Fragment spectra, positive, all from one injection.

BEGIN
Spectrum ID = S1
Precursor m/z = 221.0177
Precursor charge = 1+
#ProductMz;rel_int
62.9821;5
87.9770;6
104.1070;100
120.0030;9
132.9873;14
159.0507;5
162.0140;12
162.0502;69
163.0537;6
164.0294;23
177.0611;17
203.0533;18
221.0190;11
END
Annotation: Best ion formula, uncertain: C5H11NaO6P+. Possibly formed in the source. Some main peaks are unassigned, so the spectrum may be mixed. Eluted at 0.3 min.

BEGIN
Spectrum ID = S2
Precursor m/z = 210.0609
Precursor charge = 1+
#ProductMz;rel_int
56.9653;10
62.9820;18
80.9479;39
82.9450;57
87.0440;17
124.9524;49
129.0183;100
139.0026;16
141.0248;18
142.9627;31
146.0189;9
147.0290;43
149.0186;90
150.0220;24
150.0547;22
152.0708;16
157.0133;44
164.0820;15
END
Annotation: [M+NH4]+ of C6H8O7; best candidate, uncertain: Citric acid, O=C(O)CC(O)(CC(=O)O)C(=O)O. Some main peaks are unassigned, so the spectrum may be mixed. Eluted at 0.4 min.

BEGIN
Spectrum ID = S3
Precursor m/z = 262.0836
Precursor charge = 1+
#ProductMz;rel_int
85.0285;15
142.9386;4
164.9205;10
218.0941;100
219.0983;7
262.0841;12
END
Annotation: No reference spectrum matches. No formula scored well. Neutral losses: CO2 to 218.0941. Small ions: 85.0285 C4H5O2+. Eluted at 0.5 min.

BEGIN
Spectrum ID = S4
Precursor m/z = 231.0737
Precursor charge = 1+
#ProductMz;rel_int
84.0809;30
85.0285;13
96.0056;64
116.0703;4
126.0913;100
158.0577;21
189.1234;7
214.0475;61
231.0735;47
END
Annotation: [M+Na]+ of C10H12N2O3, probably Kynurenine, Nc1ccccc1C(=O)CC(N)C(=O)O. (p = 0.84). Eluted at 0.5 min.
Ranked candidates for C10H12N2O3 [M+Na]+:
- Kynurenine, Nc1ccccc1C(=O)CC(N)C(=O)O, p=0.84
- other, p=0.16
Peak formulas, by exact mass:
- 231.0735 = C10H12N2NaO3+ precursor
- 214.0475 = C10H9NNaO3+ (loss of NH3)
- 158.0577 = C8H9NNaO+ (loss of C2H3NO2)
- 126.0913 = C7H12NO+
- 116.0703 = C5H10NO2+
- 96.0056 = C2H3NNaO2+
- 85.0285 = C4H5O2+
- 84.0809 = C5H10N+

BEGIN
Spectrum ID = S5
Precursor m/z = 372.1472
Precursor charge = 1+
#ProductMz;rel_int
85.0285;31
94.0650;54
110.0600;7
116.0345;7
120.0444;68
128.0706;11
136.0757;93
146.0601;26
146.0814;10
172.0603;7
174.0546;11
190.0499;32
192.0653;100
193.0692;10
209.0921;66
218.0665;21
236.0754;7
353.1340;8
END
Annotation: Likely formula C16H22N2O8 ([M+H]+, ion C16H23N2O8+). The selected precursor is its M+1 isotope peak. (p = 0.76). Eluted at 0.7 min.

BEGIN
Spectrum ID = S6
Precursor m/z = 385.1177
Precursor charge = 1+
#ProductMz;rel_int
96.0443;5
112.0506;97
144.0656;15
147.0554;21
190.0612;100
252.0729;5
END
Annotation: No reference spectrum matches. Formula candidates: C15H21N4O6S+, score 0.54. The first would be C15H20N4O6S as [M+H]+. If C15H21N4O6S+: assigned ions: 190.0612 C9H8N3O2+, 147.0554 C8H7N2O+, 144.0656 C6H10NO3+, 112.0506 C4H6N3O+, 96.0443 C5H6NO+. Eluted at 0.7 min.

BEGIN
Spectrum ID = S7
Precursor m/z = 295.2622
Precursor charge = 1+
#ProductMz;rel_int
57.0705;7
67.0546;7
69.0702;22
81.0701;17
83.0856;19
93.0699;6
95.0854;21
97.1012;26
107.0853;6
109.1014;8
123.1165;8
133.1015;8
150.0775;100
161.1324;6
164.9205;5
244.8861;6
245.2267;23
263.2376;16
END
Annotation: Best ion formula, uncertain: C19H35O2+. (p = 0.64). Eluted at 0.7 min.
Peak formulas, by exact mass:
- 263.2376 = C18H31O+ (loss of CH4O)
- 245.2267 = C18H29+ (loss of CH6O2)
- 161.1324 = C12H17+
- 133.1015 = C10H13+
- 123.1165 = C9H15+
- 109.1014 = C8H13+
- 107.0853 = C8H11+
- 97.1012 = C7H13+
- 95.0854 = C7H11+
- 93.0699 = C7H9+
- 83.0856 = C6H11+
- 81.0701 = C6H9+
- 69.0702 = C5H9+
- 67.0546 = C5H7+
- 57.0705 = C4H9+

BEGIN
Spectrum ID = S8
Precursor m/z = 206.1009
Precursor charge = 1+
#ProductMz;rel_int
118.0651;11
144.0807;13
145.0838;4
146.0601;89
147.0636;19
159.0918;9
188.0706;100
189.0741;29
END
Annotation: [M+H]+ of C11H12N2O2, probably Tryptophan, NC(Cc1c[nH]c2ccccc12)C(=O)O. The selected precursor is its M+1 isotope peak. (p = 0.75). Eluted at 0.8 min.
